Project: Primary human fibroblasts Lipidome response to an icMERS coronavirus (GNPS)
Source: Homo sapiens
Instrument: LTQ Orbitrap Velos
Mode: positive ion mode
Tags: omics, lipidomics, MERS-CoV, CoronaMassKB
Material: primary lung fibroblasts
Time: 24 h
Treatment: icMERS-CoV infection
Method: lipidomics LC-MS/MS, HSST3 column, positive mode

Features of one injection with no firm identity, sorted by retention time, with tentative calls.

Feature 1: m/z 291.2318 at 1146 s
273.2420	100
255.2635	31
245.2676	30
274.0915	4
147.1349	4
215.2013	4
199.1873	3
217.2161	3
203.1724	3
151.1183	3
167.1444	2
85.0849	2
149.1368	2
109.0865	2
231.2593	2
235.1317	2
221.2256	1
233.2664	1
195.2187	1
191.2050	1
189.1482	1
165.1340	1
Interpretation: Ion formula C19H31O2+; adduct and structure open. This scan alone may not settle the call. Much of the strong signal is not assigned to this ion.

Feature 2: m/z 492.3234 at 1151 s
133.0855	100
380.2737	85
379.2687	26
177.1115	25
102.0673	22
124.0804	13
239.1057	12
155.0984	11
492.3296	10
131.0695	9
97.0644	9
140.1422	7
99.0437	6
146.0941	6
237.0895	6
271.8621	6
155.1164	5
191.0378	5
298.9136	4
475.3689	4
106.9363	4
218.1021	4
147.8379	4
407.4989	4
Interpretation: Tentative composition C28H47NO4P+. Another ion of the same compound would help confirm this.

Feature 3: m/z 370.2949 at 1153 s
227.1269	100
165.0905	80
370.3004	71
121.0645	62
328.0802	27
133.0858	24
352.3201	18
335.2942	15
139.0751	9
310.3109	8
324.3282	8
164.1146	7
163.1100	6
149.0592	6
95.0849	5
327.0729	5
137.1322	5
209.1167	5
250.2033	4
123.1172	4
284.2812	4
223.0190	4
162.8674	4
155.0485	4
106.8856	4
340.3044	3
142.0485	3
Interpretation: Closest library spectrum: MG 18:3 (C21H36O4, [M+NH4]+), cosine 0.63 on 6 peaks; too weak to name it. Formula candidates: C21H40NO4+ (61% of fragment height). By mass alone: 137.1322 C10H17+.

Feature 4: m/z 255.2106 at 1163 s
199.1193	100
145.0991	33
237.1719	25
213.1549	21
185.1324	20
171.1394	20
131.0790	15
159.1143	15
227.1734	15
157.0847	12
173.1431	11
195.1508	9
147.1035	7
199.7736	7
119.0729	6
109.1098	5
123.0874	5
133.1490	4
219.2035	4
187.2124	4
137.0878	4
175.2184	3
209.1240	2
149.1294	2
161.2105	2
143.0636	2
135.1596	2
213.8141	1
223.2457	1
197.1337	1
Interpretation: Ion formula C19H27+; adduct and structure open. This scan alone may not settle the call. Much of the strong signal is not assigned to this ion.

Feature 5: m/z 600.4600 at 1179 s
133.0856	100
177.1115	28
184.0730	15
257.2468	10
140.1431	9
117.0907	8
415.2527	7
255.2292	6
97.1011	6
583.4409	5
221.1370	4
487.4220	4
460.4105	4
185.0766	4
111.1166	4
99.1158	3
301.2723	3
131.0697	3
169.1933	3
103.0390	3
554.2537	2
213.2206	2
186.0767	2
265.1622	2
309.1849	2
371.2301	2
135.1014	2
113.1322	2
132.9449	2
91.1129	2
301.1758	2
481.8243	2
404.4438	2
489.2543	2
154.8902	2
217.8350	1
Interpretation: Formula candidates: C37H62NO5+ (85% of fragment height). By mass alone: 140.1431 C9H18N+, 97.1011 C7H13+.

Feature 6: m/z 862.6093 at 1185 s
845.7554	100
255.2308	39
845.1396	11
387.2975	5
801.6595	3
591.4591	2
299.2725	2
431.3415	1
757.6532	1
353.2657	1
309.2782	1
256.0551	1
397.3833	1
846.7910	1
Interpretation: Tentative composition C42H88NO16+. This scan alone may not settle the call. Much of the strong signal is not assigned to this ion.

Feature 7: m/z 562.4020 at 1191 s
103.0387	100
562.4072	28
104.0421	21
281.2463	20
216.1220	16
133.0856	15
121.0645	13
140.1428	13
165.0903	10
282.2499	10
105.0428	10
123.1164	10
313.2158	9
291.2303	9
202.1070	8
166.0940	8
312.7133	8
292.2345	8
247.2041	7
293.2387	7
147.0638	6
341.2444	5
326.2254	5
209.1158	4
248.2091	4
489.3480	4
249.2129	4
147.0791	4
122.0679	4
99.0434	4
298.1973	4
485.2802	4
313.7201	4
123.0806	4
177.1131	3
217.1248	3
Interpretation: By mass alone: 140.1428 C9H18N+, 123.1164 C9H15+, 103.0387 C4H7O3+.

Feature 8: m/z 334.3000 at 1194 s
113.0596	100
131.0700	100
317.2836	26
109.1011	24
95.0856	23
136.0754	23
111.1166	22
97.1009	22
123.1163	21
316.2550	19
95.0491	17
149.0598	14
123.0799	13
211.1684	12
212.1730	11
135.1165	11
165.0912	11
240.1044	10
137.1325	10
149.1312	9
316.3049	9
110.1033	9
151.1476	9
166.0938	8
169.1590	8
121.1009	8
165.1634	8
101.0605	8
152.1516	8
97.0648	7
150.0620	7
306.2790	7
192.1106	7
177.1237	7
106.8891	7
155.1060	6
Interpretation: By mass alone: 123.1163 C9H15+, 121.1009 C9H13+, 111.1166 C8H15+, 109.1011 C8H13+, 101.0605 C5H9O2+, 97.1009 C7H13+, 95.0856 C7H11+.

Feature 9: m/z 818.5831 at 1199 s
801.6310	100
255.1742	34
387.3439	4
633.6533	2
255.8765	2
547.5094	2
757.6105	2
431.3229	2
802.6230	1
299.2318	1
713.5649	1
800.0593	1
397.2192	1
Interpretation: Ion formula C40H84NO15+; adduct and structure open. This scan alone may not settle the call. Much of the strong signal is not assigned to this ion.

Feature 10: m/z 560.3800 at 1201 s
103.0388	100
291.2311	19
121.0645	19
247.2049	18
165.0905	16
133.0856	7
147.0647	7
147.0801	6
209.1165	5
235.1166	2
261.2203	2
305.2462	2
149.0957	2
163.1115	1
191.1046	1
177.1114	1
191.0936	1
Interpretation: Tentatively CCCCCCCCCc1ccc(OCCOCCOCCOCCOCCOCCOCC(=O)O)cc1 or a related isomer (C29H50O9, [M+NH4]+).
Peak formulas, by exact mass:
103.0388 = C4H7O3+
121.0645 = C8H9O+
133.0856 = C6H13O3+
147.0647 = C6H11O4+
147.0801 = C10H11O+
165.0905 = C10H13O2+
209.1165 = C12H17O3+
247.2049 = C17H27O+
291.2311 = C19H31O2+
Possible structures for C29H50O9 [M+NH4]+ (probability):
CCCCCCCCCc1ccc(OCCOCCOCCOCCOCCOCCOCC(=O)O)cc1 10%
CCC(C)CCC(CC)c1ccc(OCCOCCOCCOCCOCCOCCOCC(=O)O)cc1 6%
none of these 84%

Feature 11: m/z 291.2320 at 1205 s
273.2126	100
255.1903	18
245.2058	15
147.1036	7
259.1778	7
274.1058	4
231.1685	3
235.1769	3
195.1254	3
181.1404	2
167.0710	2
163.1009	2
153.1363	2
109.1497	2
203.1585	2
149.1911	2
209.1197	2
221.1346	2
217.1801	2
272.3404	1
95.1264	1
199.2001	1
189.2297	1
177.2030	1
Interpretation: Ion formula C19H31O2+; adduct and structure open. This scan alone may not settle the call. Much of the strong signal is not assigned to this ion.

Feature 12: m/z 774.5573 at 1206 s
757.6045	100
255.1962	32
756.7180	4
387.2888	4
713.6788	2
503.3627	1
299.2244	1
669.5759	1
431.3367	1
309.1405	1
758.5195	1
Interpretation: Ion formula C38H80NO14+; adduct and structure open. This scan alone may not settle the call. Much of the strong signal is not assigned to this ion.

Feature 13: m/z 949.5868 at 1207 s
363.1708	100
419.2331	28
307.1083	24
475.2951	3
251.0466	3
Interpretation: Tentative composition C56H87O8P2+.
Possible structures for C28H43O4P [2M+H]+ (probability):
bis(2,4-ditert-butylphenyl) hydrogen phosphate, CC(C)(C)c1ccc(OP(=O)(O)Oc2ccc(C(C)(C)C)cc2C(C)(C)C)c(C(C)(C)C)c1 30%
none of these 70%

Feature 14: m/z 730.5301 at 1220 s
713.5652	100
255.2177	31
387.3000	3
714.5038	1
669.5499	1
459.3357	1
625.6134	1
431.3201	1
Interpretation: Ion formula C36H76NO13+; adduct and structure open. This scan alone may not settle the call. Much of the strong signal is not assigned to this ion.

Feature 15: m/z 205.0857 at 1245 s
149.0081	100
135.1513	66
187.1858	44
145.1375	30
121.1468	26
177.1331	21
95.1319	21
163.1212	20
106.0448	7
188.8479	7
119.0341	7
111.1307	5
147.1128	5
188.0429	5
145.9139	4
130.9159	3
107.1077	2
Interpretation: Ion formula C12H13O3+; adduct and structure open. This scan alone may not settle the call. Much of the strong signal is not assigned to this ion.

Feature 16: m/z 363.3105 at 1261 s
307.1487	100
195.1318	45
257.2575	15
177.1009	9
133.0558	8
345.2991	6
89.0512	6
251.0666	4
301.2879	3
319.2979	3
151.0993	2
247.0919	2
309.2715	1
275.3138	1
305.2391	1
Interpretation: Tentative composition C20H43O5+. This scan alone may not settle the call. Much of the strong signal is not assigned to this ion.
